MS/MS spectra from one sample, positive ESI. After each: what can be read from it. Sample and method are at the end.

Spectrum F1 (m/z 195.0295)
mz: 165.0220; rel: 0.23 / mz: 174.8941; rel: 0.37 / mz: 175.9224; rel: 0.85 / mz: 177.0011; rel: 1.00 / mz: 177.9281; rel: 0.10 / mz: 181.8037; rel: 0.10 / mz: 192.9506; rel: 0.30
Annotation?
Likely inorganic or metal-containing ion. Eluted at 18.9 min.

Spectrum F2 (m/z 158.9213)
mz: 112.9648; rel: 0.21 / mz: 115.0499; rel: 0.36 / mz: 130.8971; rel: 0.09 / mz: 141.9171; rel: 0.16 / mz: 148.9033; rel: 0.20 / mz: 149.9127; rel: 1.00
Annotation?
Likely inorganic or metal-containing ion. Eluted at 19.0 min.

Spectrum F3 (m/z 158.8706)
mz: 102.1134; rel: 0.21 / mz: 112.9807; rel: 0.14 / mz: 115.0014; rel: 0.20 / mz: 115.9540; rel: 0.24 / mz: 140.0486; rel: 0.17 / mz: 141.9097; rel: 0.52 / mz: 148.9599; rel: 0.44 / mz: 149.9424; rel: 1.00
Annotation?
Likely inorganic or metal-containing ion. Eluted at 18.7 min.

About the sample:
Organism: Fungi
Mass spectrometer: amaZon X
Study design: Crude extracts of many fungal strains isolated from plant root endosphere were profiled by UPLC-ESI-MS/MS for chemotaxonomy. Each run is a different strain in pure culture.
Preparation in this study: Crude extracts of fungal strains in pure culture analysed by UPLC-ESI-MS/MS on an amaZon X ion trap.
This injection: material: crude extract of pure fungal culture; method: UPLC-ESI-MS/MS, amaZon X; setting: root endosphere isolate
Title: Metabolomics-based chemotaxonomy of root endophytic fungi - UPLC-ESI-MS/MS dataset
